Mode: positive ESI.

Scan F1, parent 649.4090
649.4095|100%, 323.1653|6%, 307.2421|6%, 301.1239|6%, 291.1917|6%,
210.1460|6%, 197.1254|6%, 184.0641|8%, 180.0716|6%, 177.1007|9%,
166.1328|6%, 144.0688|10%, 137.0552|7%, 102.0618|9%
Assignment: Tentative composition C33H62O10P+. This ion alone may not settle the call. Elutes at 9.5 min.

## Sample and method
Sample origin: Homo sapiens
Mass spectrometer: maXis
Preparation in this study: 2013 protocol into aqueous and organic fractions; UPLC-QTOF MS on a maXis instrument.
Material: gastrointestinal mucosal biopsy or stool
Method: aqueous extract, maXis
Project: Human dataset
